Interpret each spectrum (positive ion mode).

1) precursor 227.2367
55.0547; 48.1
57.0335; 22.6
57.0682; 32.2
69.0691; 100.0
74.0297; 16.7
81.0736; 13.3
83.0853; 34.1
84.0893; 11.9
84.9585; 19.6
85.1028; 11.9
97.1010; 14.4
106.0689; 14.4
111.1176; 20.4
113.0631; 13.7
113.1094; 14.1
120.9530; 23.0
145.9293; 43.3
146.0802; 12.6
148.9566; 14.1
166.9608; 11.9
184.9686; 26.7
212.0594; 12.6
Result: Likely formula C15H30O ([M+H]+, ion C15H31O+). Much of the strong signal is not assigned to this ion. Retention time: 29 s.

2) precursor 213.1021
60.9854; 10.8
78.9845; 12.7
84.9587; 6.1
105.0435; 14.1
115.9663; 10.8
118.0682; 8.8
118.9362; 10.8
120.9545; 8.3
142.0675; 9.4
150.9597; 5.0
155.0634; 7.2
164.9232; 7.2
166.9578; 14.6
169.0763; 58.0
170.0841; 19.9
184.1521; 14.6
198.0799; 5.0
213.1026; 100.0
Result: Tentatively Harmine, COc1ccc2c(c1)[nH]c1c(C)nccc12 or a related isomer (C13H12N2O, [M+H]+). Retention time: 30 s.

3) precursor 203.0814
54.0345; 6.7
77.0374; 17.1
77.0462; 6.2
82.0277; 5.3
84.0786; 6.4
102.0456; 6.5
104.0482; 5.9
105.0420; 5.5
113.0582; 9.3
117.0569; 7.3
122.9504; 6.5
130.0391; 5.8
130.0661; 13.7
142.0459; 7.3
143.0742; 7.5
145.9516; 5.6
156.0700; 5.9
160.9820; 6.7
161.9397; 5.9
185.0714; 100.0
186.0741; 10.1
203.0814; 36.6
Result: Tentatively Vasicinone, O=c1c2ccccc2nc2n1CCC2O (C11H10N2O2, [M+H]+). Likely class: Diazanaphthalenes. (p = 0.58). Retention time: 32 s.
Candidates for C11H10N2O2 [M+H]+, with the chance of each: Vasicinone, O=c1c2ccccc2nc2n1CCC2O 0.58; not listed 0.42
Annotated peaks: m/z 54.0345 C3H4N+; m/z 130.0661 C9H8N+ (loss of C2H3NO2); m/z 185.0714 C11H9N2O+ (loss of H2O); m/z 203.0814 C11H11N2O2+ (precursor)

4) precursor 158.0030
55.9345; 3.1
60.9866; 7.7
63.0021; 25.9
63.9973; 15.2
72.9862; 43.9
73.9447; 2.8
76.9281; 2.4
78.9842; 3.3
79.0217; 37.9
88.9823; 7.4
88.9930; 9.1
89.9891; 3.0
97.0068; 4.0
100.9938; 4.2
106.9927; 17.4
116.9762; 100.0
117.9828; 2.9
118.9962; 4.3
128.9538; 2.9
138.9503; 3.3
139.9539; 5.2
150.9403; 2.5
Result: Reads as inorganic or metal-containing ion. (p = 0.80). Retention time: 34 s.

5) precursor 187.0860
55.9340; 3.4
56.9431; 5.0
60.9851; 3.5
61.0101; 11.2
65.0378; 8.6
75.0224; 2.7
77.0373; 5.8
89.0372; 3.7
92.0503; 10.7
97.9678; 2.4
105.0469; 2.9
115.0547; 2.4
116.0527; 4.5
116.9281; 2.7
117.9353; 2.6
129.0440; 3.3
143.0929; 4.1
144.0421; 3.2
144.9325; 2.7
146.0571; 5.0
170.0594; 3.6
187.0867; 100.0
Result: Best ion formula, uncertain: C11H11N2O+. Retention time: 45 s.

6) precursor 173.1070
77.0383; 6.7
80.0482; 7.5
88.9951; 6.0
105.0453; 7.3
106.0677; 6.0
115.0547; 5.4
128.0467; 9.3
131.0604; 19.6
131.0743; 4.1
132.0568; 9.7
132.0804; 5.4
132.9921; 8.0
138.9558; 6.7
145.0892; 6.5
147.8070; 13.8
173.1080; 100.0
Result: Best ion formula, uncertain: C11H13N2+. Retention time: 47 s.

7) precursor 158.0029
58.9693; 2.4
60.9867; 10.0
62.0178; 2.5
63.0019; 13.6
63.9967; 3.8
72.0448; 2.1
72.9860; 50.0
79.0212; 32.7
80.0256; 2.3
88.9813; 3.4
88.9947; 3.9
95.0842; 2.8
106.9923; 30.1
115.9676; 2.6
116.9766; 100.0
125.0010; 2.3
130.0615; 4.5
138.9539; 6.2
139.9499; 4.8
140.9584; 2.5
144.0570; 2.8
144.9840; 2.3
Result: Reads as inorganic or metal-containing ion. (p = 0.80). Retention time: 34 s.

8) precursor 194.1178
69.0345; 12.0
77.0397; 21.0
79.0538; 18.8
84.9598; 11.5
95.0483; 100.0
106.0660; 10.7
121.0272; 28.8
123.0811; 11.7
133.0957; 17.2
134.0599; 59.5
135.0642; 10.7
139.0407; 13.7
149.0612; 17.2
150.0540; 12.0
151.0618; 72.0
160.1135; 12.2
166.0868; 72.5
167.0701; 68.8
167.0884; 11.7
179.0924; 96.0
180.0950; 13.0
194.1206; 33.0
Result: Likely formula C11H15NO2 ([M+H]+, ion C11H16NO2+). Retention time: 22 s.

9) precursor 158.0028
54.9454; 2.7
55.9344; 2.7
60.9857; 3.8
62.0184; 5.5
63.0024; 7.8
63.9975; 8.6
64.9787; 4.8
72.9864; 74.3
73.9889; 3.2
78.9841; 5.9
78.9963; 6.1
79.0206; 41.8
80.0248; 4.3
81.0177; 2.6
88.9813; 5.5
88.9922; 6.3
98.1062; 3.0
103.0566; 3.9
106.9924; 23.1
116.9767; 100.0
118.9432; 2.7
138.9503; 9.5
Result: Reads as inorganic or metal-containing ion. (p = 0.80). Retention time: 47 s.

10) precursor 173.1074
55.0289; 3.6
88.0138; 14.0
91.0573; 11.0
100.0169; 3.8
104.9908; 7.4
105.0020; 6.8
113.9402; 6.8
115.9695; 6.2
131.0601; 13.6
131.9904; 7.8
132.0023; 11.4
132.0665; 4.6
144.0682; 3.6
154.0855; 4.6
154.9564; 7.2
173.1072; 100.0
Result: Composition C11H13N2+; not identified further. A better scan would help confirm this. Retention time: 47 s.

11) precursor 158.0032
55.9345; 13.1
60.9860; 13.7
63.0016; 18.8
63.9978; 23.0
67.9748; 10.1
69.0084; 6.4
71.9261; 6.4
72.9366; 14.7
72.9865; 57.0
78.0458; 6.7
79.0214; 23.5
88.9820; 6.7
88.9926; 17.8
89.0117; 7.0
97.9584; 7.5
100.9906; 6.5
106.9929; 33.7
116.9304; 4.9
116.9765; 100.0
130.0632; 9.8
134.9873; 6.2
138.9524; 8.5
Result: Reads as inorganic or metal-containing ion. (p = 0.80). Retention time: 46 s.

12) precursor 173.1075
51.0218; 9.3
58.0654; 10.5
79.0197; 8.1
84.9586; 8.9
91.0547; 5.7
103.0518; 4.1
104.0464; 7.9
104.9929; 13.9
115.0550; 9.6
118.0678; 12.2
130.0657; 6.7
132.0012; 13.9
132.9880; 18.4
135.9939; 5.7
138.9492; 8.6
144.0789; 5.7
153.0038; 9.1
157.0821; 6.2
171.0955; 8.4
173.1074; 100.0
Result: Best ion formula, uncertain: C11H13N2+. A better scan would help confirm this. Retention time: 47 s.

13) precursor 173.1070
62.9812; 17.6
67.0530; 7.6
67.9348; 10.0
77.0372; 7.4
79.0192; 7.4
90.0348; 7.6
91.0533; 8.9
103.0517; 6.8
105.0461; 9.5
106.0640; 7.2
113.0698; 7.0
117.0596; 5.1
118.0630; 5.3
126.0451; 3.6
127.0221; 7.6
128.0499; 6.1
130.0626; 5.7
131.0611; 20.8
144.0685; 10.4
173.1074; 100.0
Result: Best ion formula, uncertain: C11H13N2+. Retention time: 34 s.

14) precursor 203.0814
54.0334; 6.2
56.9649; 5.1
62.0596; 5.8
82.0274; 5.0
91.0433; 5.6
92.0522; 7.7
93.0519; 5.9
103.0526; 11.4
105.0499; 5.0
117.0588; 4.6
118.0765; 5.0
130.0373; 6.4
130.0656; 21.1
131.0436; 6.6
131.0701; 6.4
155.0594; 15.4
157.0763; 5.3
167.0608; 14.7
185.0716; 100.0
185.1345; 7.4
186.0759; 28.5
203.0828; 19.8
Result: [M+H]+ of C11H10N2O2, probably Vasicinone, O=c1c2ccccc2nc2n1CCC2O. Likely class: Diazanaphthalenes. A better scan would help confirm this. (p = 0.83). Retention time: 32 s.
Candidates for C11H10N2O2 [M+H]+, with the chance of each: Vasicinone, O=c1c2ccccc2nc2n1CCC2O 0.83; not listed 0.17
Annotated peaks: m/z 54.0334 C3H4N+; m/z 130.0656 C9H8N+ (loss of C2H3NO2); m/z 155.0594 C10H7N2+ (loss of CH4O2); m/z 157.0763 C10H9N2+ (loss of CH2O2); m/z 167.0608 C11H7N2+ (loss of 2 H2O); m/z 185.0716 C11H9N2O+ (loss of H2O); m/z 203.0828 C11H11N2O2+ (precursor)

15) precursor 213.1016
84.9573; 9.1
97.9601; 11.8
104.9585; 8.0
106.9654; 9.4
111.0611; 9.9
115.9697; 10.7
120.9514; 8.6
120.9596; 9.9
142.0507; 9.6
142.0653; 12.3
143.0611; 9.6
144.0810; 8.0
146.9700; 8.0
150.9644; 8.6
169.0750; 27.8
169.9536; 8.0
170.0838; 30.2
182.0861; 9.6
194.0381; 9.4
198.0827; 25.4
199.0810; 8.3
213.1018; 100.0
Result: Likely formula C13H12N2O ([M+H]+, ion C13H13N2O+). Retention time: 50 s.

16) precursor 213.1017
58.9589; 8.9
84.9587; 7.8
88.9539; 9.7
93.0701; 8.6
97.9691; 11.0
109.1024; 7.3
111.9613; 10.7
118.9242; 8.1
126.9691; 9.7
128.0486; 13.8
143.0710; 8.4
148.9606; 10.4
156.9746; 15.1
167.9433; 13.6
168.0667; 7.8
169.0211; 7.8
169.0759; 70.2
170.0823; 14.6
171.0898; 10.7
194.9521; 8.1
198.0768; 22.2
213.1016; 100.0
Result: Likely formula C13H12N2O ([M+H]+, ion C13H13N2O+). Retention time: 49 s.

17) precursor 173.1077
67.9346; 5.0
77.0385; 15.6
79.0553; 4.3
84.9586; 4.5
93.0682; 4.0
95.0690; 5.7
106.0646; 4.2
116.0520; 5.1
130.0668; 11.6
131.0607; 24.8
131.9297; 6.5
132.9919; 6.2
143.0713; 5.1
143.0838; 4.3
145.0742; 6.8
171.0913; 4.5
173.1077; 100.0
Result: Best ion formula, uncertain: C11H13N2+. Retention time: 34 s.

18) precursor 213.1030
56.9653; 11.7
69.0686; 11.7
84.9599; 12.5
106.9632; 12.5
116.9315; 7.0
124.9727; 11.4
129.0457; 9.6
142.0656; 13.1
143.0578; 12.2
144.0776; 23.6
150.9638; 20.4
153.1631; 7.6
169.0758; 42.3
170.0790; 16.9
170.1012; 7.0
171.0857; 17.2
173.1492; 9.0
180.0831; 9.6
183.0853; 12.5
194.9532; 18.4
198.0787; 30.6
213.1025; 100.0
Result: Composition C13H13N2O+; not identified further. A better scan would help confirm this. Retention time: 36 s.

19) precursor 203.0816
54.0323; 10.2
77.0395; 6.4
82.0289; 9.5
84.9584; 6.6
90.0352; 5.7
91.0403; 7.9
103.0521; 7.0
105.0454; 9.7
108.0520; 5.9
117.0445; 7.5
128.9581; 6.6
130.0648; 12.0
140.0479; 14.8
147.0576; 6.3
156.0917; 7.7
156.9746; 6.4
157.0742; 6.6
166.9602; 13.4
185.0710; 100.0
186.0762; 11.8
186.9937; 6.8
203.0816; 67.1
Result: Tentatively Vasicinone, O=c1c2ccccc2nc2n1CCC2O (C11H10N2O2, [M+H]+). Likely class: Diazanaphthalenes. (p = 0.58). Retention time: 46 s.
Candidates for C11H10N2O2 [M+H]+, with the chance of each: Vasicinone, O=c1c2ccccc2nc2n1CCC2O 0.58; not listed 0.42
Annotated peaks: m/z 77.0395 C6H5+; m/z 82.0289 C4H4NO+; m/z 105.0454 C6H5N2+ (loss of C5H6O2); m/z 117.0445 C7H5N2+ (loss of C4H6O2); m/z 130.0648 C9H8N+ (loss of C2H3NO2); m/z 185.0710 C11H9N2O+ (loss of H2O); m/z 203.0816 C11H11N2O2+ (precursor)

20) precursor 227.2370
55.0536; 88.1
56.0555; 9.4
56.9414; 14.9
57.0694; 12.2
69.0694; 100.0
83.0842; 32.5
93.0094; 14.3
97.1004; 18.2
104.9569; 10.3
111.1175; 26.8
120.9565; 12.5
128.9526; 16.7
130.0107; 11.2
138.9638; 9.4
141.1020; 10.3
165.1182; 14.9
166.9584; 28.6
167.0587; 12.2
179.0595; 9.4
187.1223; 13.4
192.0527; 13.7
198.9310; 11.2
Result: Likely formula C15H30O ([M+H]+, ion C15H31O+). (p = 0.79). Retention time: 25 s.
Annotated peaks: m/z 55.0536 C4H7+; m/z 57.0694 C4H9+; m/z 69.0694 C5H9+; m/z 97.1004 C7H13+; m/z 111.1175 C8H15+

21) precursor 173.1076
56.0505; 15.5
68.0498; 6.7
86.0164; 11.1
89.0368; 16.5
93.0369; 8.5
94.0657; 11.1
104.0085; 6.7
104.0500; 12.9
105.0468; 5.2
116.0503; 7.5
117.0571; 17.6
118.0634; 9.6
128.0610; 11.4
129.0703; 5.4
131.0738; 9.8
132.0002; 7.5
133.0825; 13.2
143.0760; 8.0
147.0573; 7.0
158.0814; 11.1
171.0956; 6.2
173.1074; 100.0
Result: Composition C11H13N2+; not identified further. A better scan would help confirm this. Retention time: 22 s.

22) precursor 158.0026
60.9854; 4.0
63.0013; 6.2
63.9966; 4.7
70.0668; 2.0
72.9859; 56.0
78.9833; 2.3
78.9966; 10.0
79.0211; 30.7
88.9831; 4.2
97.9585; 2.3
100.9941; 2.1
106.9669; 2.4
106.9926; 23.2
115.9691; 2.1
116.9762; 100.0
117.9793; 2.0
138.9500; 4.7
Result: Reads as inorganic or metal-containing ion. (p = 0.80). Retention time: 47 s.

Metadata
Organism: Pseudomonas aeruginosa
MS platform: timsTOF Pro
Time: grown to OD600 about 2
Medium: LB medium
Strain: isolate MHH16798
Extract: methanol
Material: bacterial cell pellet
Method: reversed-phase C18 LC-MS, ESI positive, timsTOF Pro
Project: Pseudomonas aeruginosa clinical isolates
Keywords: Pseudomonas aeruginosa
